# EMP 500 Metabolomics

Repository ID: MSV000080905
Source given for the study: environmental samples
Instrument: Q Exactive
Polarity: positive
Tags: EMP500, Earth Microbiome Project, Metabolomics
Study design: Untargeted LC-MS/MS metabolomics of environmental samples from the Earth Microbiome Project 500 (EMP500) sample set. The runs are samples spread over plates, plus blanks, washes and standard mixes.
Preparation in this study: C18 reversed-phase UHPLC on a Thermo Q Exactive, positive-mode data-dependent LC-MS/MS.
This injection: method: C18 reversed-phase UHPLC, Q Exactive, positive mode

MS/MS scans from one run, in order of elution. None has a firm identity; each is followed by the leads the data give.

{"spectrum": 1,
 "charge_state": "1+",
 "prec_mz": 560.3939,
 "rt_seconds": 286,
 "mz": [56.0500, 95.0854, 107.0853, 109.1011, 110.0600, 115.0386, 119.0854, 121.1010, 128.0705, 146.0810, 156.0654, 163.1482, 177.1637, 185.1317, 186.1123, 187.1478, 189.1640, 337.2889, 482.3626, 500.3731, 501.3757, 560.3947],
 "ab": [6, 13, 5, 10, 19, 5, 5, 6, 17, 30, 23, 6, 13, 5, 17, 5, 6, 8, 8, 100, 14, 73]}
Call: Precursor loses C2H4O2 to 500.3731. Likely formula C33H53NO6 ([M+H]+, ion C33H54NO6+). (p = 0.78)

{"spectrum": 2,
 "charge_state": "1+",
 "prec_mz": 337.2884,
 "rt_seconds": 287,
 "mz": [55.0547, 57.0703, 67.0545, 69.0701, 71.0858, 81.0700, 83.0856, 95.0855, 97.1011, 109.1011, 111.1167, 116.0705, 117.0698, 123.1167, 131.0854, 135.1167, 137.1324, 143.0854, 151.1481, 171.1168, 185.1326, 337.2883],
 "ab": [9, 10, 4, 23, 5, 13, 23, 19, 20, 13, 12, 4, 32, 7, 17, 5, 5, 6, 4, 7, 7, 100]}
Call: Ion formula probably C25H37+. (p = 0.65)

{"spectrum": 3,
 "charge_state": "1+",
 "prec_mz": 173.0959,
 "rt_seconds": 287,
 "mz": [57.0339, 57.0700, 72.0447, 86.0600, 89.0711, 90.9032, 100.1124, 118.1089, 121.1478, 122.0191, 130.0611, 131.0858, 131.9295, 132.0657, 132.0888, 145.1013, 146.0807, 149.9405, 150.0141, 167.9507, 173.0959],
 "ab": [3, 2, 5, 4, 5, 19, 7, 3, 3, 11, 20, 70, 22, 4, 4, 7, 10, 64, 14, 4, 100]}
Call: Precursor loses CO to 145.1013, C2H2O to 131.0858. Likely formula C12H12O ([M+H]+, ion C12H13O+).

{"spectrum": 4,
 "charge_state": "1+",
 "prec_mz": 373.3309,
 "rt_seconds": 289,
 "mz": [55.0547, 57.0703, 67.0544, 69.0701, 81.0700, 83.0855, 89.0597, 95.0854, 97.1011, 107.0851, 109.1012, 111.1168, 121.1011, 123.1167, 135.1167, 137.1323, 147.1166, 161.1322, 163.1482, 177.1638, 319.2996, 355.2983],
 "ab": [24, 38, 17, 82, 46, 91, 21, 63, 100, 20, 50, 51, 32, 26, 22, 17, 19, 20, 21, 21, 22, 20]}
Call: Precursor loses 3 H2O to 319.2996. [M+H]+ of C22H44O4; a weak lead is 11,14-dihydroxydocosanoic acid, CCCCCCCCC(O)CCC(O)CCCCCCCCCC(=O)O or something close to it. Class: Fatty Acyls. (p = 0.51)

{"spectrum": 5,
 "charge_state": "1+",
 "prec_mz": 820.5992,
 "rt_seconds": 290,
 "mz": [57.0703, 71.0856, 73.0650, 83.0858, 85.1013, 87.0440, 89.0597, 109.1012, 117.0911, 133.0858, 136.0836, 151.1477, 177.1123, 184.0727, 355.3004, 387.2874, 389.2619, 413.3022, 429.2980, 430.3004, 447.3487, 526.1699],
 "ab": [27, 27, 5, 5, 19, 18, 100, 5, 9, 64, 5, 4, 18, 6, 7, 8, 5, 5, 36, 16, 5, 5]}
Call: Likely formula C40H82O15 ([M+NH4]+, ion C40H86NO15+). (p = 0.83).
Structure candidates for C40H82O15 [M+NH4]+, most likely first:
  30% CCCCCCCCCCCCOCCOCCOCCOCCOCCOCCOCCOCCOCCOCCOCCOCCOCCOCCO
  70% something else

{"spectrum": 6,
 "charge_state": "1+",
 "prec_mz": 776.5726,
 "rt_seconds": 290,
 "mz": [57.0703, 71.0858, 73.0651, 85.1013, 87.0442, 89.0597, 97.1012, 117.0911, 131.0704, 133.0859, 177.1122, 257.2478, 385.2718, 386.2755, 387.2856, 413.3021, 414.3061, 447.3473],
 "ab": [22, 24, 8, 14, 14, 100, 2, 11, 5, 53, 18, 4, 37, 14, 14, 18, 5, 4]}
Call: Likely formula C38H78O14 ([M+NH4]+, ion C38H82NO14+). Class: Organooxygen compounds. (p = 0.89).
Structure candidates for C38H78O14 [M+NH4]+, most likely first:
  47% CCCCCCCCCCCCOCCOCCOCCOCCOCCOCCOCCOCCOCCOCCOCCOCCOCCO
  53% something else

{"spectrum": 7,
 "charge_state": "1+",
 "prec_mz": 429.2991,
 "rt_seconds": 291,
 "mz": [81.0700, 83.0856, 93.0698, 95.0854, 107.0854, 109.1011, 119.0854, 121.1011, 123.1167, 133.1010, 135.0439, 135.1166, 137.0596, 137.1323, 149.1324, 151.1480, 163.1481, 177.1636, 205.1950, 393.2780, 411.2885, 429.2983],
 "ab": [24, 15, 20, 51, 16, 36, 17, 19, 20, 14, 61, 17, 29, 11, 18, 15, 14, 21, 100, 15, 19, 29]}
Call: Precursor loses H2O to 411.2885, 2 H2O to 393.2780. The ion is C27H41O4+. A better scan would help confirm this. (p = 0.95)

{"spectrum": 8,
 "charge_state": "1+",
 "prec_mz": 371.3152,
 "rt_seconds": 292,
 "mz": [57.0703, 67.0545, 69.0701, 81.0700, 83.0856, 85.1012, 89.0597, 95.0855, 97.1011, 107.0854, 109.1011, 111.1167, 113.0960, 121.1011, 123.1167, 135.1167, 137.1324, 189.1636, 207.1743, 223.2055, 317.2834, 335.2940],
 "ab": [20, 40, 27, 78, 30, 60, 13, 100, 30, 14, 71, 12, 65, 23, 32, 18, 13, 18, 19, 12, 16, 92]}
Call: Precursor loses 2 H2O to 335.2940, 3 H2O to 317.2834. [M+H]+ of C22H42O4; a weak lead is Docosanedioate, O=C(O)CCCCCCCCCCCCCCCCCCCCC(=O)O or something close to it. Class: Fatty Acyls. (p = 0.67).
Structure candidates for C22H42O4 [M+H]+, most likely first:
  67% Docosanedioate, O=C(O)CCCCCCCCCCCCCCCCCCCCC(=O)O
  33% something else

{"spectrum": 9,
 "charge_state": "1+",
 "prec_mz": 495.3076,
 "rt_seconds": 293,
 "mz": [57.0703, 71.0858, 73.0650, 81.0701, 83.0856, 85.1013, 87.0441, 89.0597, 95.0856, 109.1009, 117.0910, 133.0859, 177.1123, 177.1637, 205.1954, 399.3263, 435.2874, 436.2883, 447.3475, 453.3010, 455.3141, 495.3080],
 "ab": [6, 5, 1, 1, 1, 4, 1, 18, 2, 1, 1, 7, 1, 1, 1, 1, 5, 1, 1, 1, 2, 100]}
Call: Precursor loses C2H4O2 to 435.2874. By mass alone: 133.0859 C6H13O3+, 89.0597 C4H9O2+, 57.0703 C4H9+. No formula scored well. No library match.

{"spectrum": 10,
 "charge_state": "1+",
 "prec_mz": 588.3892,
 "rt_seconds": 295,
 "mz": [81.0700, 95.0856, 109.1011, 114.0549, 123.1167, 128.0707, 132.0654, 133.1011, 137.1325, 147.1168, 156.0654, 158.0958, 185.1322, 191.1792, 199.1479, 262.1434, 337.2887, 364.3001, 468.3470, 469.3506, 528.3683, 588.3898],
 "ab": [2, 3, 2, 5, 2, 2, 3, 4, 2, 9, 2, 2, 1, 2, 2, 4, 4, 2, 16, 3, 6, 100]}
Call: Precursor loses C2H4O2 to 528.3683. Likely formula C34H53NO7 ([M+H]+, ion C34H54NO7+). (p = 0.83)

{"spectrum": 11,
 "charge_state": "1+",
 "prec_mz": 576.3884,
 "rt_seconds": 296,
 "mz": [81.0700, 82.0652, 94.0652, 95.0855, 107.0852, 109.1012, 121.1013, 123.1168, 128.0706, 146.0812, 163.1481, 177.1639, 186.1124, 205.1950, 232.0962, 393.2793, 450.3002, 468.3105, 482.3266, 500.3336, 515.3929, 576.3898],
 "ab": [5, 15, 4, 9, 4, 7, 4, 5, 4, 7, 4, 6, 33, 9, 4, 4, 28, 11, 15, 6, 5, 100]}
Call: Ion formula probably C33H54NO7+. (p = 0.58)

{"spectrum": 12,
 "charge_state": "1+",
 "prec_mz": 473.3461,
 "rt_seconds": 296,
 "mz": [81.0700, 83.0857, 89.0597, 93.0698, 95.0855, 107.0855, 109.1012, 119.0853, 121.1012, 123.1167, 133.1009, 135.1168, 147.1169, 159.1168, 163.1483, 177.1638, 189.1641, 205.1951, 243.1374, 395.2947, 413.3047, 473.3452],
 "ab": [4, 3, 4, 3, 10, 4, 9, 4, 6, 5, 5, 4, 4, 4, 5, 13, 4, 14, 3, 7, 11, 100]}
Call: Ion formula probably C24H50NaO7+. This ion alone may not settle the call. (p = 0.65)

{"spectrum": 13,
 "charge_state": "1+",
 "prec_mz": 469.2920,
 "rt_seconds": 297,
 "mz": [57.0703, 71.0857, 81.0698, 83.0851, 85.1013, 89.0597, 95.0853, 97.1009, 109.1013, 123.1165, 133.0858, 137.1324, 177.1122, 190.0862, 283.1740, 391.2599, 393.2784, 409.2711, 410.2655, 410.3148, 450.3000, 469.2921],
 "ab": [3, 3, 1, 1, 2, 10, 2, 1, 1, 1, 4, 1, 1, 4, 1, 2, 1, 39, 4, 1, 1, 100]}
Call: Precursor loses C2H4O2 to 409.2711. Ion formula probably C27H42NaO5+. (p = 0.60)

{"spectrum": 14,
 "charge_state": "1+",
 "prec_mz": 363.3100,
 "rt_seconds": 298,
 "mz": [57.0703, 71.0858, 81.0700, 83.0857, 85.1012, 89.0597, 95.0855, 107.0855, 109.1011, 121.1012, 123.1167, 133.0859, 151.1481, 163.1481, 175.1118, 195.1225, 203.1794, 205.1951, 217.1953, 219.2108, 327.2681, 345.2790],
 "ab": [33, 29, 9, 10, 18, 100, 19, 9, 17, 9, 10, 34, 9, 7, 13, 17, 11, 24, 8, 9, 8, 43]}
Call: [M+H]+ of C20H42O5; a weak lead is 3,6,9,12-Tetraoxatetracosan-1-ol, CCCCCCCCCCCCOCCOCCOCCOCCO or something close to it. Class: Organooxygen compounds. (p = 0.61).
Structure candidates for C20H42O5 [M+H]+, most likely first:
  61% 3,6,9,12-Tetraoxatetracosan-1-ol, CCCCCCCCCCCCOCCOCCOCCOCCO
  4% 2-[2-[2-[2-(3-methylundecoxy)ethoxy]ethoxy]ethoxy]ethanol, CCCCCCCCC(C)CCOCCOCCOCCOCCO
  3% 2-[2-[2-[2-(5-methylundecoxy)ethoxy]ethoxy]ethoxy]ethanol, CCCCCCC(C)CCCCOCCOCCOCCOCCO
  32% something else

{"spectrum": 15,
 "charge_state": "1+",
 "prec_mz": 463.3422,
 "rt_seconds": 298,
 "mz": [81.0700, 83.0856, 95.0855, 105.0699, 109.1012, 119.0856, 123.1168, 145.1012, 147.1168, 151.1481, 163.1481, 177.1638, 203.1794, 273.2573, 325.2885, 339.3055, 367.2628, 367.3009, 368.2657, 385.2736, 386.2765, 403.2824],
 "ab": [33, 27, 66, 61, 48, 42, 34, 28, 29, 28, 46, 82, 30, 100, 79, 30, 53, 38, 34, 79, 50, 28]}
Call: Likely formula C28H46O5 ([M+H]+, ion C28H47O5+). (p = 0.85)

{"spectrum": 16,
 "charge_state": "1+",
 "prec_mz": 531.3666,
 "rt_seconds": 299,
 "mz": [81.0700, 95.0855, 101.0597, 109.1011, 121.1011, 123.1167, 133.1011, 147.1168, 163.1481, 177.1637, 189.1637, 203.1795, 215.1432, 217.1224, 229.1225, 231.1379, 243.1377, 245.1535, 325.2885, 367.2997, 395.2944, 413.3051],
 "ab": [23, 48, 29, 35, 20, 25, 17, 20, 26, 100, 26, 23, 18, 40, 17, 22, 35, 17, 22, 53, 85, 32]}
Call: [M+H]+ of C32H50O6; a weak lead is Phyllactone A, CCC(O)CC(=O)OC1CC2C3(C)CCCC(C)(CC)C3CCC2(C)C2CC(O)C3=C(C(=O)OC3C)C12C or something close to it. (p = 0.50).
Structure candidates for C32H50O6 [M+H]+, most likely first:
  18% Phyllactone A, CCC(O)CC(=O)OC1CC2C3(C)CCCC(C)(CC)C3CCC2(C)C2CC(O)C3=C(C(=O)OC3C)C12C
  82% something else

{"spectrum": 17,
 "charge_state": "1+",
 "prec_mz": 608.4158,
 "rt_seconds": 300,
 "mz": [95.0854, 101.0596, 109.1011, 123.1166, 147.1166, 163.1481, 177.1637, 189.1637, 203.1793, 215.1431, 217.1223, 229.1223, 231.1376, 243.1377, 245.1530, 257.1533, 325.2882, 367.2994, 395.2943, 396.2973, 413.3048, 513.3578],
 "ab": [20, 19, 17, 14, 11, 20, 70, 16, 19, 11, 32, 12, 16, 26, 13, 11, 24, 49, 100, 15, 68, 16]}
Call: The ion is C34H58NO8+. (p = 1.00)

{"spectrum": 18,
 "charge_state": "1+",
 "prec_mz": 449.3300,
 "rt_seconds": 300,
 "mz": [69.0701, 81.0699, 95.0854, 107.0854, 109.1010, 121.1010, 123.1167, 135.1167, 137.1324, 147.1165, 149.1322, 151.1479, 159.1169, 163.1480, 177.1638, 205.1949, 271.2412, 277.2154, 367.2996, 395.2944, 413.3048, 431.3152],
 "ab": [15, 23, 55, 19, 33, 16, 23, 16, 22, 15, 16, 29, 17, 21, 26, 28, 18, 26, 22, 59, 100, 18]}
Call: By mass alone: 151.1479 C11H19+, 109.1010 C8H13+, 95.0854 C7H11+. No formula scored well. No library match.

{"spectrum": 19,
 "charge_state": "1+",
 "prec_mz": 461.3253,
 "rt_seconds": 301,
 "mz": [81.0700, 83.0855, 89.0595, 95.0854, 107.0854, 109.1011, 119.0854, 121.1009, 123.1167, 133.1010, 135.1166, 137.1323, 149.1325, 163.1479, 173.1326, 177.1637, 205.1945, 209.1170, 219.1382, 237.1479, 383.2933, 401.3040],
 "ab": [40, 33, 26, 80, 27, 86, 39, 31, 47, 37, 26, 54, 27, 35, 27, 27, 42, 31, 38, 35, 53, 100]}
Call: Precursor loses C2H4O2 to 401.3040. Likely formula C28H44O5 ([M+H]+, ion C28H45O5+). Class: Prenol lipids. (p = 0.83)

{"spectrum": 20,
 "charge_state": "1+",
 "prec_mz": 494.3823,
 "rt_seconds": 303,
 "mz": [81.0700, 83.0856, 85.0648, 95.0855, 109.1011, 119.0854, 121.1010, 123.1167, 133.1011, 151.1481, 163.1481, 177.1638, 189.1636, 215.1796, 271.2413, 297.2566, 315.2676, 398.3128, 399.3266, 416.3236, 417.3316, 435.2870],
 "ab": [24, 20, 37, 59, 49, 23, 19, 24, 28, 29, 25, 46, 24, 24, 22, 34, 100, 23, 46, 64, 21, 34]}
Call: By mass alone: 109.1011 C8H13+, 95.0855 C7H11+, 85.0648 C5H9O+. No formula scored well. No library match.

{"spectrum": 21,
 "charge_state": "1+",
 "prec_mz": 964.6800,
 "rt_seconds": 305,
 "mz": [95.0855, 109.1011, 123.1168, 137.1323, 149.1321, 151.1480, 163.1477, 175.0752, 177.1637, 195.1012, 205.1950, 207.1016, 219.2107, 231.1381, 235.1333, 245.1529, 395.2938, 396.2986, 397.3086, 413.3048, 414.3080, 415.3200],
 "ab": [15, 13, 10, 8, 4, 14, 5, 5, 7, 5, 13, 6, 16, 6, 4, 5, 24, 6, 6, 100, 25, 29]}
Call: By mass alone: 151.1480 C11H19+, 109.1011 C8H13+, 95.0855 C7H11+. No formula scored well. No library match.

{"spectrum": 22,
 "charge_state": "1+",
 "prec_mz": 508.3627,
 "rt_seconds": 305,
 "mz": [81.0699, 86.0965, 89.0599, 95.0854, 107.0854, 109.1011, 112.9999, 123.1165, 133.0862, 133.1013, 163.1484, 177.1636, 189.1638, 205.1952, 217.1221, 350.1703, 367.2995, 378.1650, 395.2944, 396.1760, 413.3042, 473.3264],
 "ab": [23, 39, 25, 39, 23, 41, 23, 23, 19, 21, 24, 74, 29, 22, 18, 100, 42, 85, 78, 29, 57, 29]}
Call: Precursor loses H2O + NH3 to 473.3264. Ion formula probably C29H50NO6+. (p = 0.58)
